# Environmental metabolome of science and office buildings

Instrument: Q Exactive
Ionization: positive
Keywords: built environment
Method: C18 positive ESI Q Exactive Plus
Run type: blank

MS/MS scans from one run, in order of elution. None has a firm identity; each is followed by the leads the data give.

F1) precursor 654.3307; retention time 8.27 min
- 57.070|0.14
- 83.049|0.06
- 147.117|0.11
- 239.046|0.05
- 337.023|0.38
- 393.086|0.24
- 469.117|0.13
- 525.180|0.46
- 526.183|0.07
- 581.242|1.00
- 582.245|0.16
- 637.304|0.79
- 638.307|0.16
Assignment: Precursor loses NH3 to 637.304. [M+NH4]+ of C33H50O8P2; best candidate, uncertain: CC(C)(C)c1ccc(OP2(=O)OCC3(CO2)COP(=O)(Oc2ccc(C(C)(C)C)cc2C(C)(C)C)OC3)c(C(C)(C)C)c1. Class: Organic phosphoric acids and derivatives.
Candidates for C33H50O8P2 [M+NH4]+, with the chance of each: CC(C)(C)c1ccc(OP2(=O)OCC3(CO2)COP(=O)(Oc2ccc(C(C)(C)C)cc2C(C)(C)C)OC3)c(C(C)(C)C)c1: 65%; something else: 35%

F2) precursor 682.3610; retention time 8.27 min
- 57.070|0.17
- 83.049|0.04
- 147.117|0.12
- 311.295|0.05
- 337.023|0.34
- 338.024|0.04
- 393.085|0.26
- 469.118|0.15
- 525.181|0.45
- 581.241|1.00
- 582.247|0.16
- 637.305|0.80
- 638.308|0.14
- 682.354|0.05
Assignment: Precursor loses C2H7N to 637.305. By mass alone: 147.117 C11H15+, 57.070 C4H9+. Formula: undetermined. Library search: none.

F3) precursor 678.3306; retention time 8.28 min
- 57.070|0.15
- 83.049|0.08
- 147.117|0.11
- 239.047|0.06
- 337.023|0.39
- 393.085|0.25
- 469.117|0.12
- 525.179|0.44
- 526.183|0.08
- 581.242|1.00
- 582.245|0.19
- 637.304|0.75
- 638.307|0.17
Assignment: Tentative composition C35H54NO8P2+. Another ion of the same compound would help confirm this.
